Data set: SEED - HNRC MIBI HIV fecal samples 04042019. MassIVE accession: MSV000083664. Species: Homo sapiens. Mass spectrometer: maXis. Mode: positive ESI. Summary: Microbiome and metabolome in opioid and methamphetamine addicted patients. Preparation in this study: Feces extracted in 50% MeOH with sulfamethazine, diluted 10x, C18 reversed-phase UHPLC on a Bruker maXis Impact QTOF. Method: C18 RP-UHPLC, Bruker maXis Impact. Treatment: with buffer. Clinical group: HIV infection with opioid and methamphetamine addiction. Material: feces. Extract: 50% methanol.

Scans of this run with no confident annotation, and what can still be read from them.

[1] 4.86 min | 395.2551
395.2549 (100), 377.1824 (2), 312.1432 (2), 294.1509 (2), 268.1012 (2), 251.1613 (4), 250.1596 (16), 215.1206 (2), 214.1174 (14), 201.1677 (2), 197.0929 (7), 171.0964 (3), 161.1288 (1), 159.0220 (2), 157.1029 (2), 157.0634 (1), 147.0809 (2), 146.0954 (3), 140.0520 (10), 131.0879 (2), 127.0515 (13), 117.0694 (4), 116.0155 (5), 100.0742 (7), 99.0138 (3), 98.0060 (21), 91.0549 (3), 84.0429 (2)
By mass alone: 157.1029 C12H13+, 91.0549 C7H7+. No confident formula. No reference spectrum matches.

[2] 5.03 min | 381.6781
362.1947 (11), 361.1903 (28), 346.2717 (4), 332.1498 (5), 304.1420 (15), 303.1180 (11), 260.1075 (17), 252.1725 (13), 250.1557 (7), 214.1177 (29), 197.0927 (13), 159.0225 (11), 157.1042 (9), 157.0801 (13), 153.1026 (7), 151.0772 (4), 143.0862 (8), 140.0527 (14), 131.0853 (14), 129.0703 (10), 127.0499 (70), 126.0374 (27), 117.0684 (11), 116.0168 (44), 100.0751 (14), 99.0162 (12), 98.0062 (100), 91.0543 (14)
By mass alone: 143.0862 C11H11+, 129.0703 C10H9+, 91.0543 C7H7+. No confident formula. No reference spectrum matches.

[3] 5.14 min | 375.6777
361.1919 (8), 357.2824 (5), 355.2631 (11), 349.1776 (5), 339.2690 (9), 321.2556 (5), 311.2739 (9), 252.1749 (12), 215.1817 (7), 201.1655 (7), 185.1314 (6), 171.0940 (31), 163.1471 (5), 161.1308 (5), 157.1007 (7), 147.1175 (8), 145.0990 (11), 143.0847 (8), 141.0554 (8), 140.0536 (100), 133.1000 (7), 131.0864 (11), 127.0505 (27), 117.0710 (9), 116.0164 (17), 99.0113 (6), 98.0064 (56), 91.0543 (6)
By mass alone: 147.1175 C11H15+, 131.0864 C10H11+, 117.0710 C9H9+, 91.0543 C7H7+. No confident formula. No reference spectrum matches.

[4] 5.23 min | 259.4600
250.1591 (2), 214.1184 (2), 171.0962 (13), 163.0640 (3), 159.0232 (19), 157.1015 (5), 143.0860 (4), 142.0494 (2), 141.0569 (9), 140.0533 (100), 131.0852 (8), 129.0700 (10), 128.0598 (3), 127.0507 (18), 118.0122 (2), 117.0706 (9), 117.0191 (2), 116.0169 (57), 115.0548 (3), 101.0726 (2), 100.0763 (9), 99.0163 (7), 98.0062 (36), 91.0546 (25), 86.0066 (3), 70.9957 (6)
No confident formula. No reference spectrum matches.

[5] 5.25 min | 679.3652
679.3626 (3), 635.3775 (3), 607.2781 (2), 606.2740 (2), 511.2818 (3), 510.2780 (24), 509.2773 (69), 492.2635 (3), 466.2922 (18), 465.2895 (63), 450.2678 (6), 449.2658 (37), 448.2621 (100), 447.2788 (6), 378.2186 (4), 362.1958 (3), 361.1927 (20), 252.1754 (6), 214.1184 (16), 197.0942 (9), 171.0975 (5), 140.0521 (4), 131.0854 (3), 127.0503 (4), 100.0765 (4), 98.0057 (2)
Assigned ions: 214.1184 C9H16N3O3+, 127.0503 C5H7N2O2+, 100.0765 C5H10NO+. [M+H]+ of C36H50N6O5S; a weak lead is CC(C)c1nc(CN(C)C(=O)NC(CCN2CCOCC2)C(=O)NC(CCC(Cc2ccccc2)NC(=O)O)Cc2ccccc2)cs1 or something close to it.
Structure candidates for C36H50N6O5S [M+H]+, most likely first: CC(C)c1nc(CN(C)C(=O)NC(CCN2CCOCC2)C(=O)NC(CCC(Cc2ccccc2)NC(=O)O)Cc2ccccc2)cs1 (0.39); other (0.61)

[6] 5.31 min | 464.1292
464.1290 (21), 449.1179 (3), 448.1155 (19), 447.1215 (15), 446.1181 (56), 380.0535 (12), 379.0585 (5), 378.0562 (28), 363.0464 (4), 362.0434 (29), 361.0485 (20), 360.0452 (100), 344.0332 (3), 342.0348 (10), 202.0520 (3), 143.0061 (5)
Mass differences fit H2O to 446.1181. Assigned ions: 446.1181 C23H22ClFNO5+, 360.0452 C18H12ClFNO4+. [M+H]+ of C23H23ClFNO6; a weak lead is COc1cc2c(cc1C(O)c1cccc(Cl)c1F)c(=O)c(C(=O)O)cn2C(CO)C(C)C or something close to it.
Structure candidates for C23H23ClFNO6 [M+H]+, most likely first: COc1cc2c(cc1C(O)c1cccc(Cl)c1F)c(=O)c(C(=O)O)cn2C(CO)C(C)C (0.30); COc1cc2c(cc1Cc1ccc(O)c(Cl)c1F)c(=O)c(C(=O)O)cn2C(CO)C(C)C (0.22); COc1cc2c(cc1Cc1cccc(Cl)c1F)c(O)c(C(=O)O)c(=O)n2C(CO)C(C)C (0.04); other (0.44)

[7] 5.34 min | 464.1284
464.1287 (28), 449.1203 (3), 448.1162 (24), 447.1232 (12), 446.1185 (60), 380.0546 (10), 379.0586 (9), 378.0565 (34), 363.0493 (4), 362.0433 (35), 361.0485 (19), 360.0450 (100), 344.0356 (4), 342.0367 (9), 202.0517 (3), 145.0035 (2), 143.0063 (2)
Mass differences fit H2O to 446.1185. [M+H]+ of C23H23ClFNO6; a weak lead is COc1cc2c(cc1C(O)c1cccc(Cl)c1F)c(=O)c(C(=O)O)cn2C(CO)C(C)C or something close to it. Class: Quinolines and derivatives.
Structure candidates for C23H23ClFNO6 [M+H]+, most likely first: COc1cc2c(cc1C(O)c1cccc(Cl)c1F)c(=O)c(C(=O)O)cn2C(CO)C(C)C (0.30); COc1cc2c(cc1Cc1ccc(O)c(Cl)c1F)c(=O)c(C(=O)O)cn2C(CO)C(C)C (0.22); COc1cc2c(cc1Cc1cccc(Cl)c1F)c(O)c(C(=O)O)c(=O)n2C(CO)C(C)C (0.04); other (0.44)

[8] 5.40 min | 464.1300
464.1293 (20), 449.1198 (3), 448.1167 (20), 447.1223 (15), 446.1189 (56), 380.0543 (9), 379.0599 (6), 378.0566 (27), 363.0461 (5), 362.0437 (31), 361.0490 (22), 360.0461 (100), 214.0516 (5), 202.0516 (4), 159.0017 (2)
Mass differences fit H2O to 446.1189. Assigned ions: 446.1189 C23H22ClFNO5+, 362.0437 C17H13ClNO6+, 360.0461 C18H12ClFNO4+. [M+H]+ of C23H23ClFNO6; a weak lead is COc1cc2c(cc1C(O)c1cccc(Cl)c1F)c(=O)c(C(=O)O)cn2C(CO)C(C)C or something close to it. Class: Quinolines and derivatives.
Structure candidates for C23H23ClFNO6 [M+H]+, most likely first: COc1cc2c(cc1C(O)c1cccc(Cl)c1F)c(=O)c(C(=O)O)cn2C(CO)C(C)C (0.30); COc1cc2c(cc1Cc1ccc(O)c(Cl)c1F)c(=O)c(C(=O)O)cn2C(CO)C(C)C (0.22); COc1cc2c(cc1Cc1cccc(Cl)c1F)c(O)c(C(=O)O)c(=O)n2C(CO)C(C)C (0.04); other (0.44)

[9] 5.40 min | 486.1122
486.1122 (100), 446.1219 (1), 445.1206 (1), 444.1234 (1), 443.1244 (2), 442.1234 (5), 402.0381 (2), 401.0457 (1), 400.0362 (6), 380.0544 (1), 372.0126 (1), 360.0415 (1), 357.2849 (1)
Mass differences fit CO2 to 442.1234. Likely formula C23H23ClFNO6 ([M+Na]+, ion C23H23ClFNNaO6+). Class: Quinolines and derivatives. This ion alone may not settle the call.

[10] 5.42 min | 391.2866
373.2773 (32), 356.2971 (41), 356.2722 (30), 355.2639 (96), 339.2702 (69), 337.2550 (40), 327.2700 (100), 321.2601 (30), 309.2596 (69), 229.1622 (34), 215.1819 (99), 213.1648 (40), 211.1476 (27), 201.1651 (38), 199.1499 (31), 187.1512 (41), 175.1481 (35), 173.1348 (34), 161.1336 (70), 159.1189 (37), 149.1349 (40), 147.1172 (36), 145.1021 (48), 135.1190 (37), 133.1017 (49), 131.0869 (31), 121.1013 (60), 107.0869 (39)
Mass differences fit H2O to 373.2773, 2 H2O to 355.2639, 3 H2O to 337.2550, CH2O2 + H2O to 327.2700. Main product ions: 355.2639 C24H35O2+, 327.2700 C23H35O+, 161.1336 C12H17+. Likely formula C24H38O4 ([M+H]+, ion C24H39O4+).
Structure candidates for C24H38O4 [M+H]+, most likely first: 3alpha,12beta-Dihydroxy-5beta-chol-9(11)-en-24-oic Acid, CC(CCC(=O)O)C1CCC2C3CCC4CC(O)CCC4(C)C3=CC(O)C12C (0.30); 7beta-Hydroxy-12-oxo-5beta-cholan-24-oic Acid, CC(CCC(=O)O)C1CCC2C3C(O)CC4CCCCC4(C)C3CC(=O)C12C (0.08); 3a,7k-chenodeoxy-cholic-acid, CC(CCC(=O)O)C1CCC2C3C(=O)CC4CC(O)CCC4(C)C3CCC12C (0.05); CC(CC(O)C(=O)O)C1CCC2C3CCC4CCCCC4(C)C3CC(=O)C12C (0.04); other (0.53)

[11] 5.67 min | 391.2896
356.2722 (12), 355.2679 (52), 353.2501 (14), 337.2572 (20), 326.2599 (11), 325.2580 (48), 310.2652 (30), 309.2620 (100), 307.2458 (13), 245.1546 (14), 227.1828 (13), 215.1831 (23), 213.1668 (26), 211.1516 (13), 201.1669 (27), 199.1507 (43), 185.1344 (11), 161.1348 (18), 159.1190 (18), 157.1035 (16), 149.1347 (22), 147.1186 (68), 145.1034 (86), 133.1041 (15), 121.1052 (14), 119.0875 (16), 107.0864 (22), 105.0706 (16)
Mass differences fit 2 H2O to 355.2679, 3 H2O to 337.2572. By mass alone: 107.0864 C8H11+, 105.0706 C8H9+. No confident formula. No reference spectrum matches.

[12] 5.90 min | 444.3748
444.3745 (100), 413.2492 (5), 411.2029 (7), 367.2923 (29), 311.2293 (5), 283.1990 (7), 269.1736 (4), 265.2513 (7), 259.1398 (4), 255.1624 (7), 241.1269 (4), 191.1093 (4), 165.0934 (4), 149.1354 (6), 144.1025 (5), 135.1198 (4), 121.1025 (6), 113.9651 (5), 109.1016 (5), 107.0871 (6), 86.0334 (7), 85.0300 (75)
By mass alone: 121.1025 C9H13+, 109.1016 C8H13+, 107.0871 C8H11+. No confident formula. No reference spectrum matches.

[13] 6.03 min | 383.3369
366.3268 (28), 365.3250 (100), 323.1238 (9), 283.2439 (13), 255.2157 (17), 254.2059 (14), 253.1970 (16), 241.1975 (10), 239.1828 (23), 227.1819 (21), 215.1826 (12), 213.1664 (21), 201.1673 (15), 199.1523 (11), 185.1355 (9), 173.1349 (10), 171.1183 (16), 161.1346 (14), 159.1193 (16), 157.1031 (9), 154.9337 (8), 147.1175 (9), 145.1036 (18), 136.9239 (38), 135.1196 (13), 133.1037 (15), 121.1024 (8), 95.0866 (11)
Mass differences fit H2O to 365.3250. By mass alone: 171.1183 C13H15+, 147.1175 C11H15+, 121.1024 C9H13+, 95.0866 C7H11+. No confident formula. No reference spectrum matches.

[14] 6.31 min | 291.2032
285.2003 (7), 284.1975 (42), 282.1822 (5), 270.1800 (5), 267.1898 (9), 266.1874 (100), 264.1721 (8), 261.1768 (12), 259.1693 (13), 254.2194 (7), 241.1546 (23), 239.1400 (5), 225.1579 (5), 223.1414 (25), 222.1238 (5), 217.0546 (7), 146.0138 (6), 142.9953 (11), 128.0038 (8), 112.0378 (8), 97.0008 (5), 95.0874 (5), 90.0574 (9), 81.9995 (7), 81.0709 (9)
Mass differences fit C5H8 to 223.1414. By mass alone: 81.0709 C6H9+. No confident formula. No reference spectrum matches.

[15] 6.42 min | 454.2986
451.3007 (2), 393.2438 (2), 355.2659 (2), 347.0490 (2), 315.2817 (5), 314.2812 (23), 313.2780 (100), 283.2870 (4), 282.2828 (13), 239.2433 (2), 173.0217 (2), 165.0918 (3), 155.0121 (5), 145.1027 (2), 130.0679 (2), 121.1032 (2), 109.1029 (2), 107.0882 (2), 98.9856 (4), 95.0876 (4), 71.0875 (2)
Ion formula C22H42N2NaO6+; adduct and structure open. What was isolated is the M+1 isotope of that ion.

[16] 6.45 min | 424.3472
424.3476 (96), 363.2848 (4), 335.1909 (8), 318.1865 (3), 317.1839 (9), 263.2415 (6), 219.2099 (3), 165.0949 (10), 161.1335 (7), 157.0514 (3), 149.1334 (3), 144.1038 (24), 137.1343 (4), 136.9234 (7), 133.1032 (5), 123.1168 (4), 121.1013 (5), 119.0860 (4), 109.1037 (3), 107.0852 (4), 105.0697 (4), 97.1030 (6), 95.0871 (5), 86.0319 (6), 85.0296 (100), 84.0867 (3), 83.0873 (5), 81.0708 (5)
By mass alone: 161.1335 C12H17+, 121.1013 C9H13+, 95.0871 C7H11+, 85.0296 C4H5O2+, 81.0708 C6H9+. No confident formula. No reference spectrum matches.

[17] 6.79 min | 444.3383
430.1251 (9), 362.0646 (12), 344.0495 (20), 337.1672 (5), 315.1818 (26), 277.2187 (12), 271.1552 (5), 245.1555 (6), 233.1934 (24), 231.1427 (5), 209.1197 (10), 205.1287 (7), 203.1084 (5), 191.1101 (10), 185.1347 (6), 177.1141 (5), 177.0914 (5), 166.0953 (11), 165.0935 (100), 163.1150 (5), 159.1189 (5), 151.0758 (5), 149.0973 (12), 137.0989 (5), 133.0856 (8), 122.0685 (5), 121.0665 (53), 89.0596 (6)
By mass alone: 149.0973 C10H13O+, 89.0596 C4H9O2+. No confident formula. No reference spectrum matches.

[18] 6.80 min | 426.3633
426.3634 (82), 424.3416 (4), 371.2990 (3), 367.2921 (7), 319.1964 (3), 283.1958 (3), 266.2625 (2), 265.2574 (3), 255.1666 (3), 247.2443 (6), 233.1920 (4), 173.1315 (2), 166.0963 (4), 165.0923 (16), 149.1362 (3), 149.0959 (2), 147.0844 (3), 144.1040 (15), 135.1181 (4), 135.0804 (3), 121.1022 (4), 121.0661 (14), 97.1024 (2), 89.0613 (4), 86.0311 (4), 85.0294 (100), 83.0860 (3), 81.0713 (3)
By mass alone: 121.0661 C8H9O+, 85.0294 C4H5O2+. No confident formula. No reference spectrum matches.

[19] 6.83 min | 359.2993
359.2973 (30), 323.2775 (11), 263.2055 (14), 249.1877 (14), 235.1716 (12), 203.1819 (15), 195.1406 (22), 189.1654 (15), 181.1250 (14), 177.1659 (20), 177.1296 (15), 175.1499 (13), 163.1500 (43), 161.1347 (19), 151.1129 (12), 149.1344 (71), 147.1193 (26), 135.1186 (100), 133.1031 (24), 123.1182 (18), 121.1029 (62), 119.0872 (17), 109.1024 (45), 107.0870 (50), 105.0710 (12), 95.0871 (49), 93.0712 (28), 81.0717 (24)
Mass differences fit 2 H2O to 323.2775. By mass alone: 151.1129 C10H15O+, 123.1182 C9H15+, 109.1024 C8H13+, 107.0870 C8H11+, 105.0710 C8H9+, 95.0871 C7H11+, 93.0712 C7H9+. No confident formula. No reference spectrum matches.
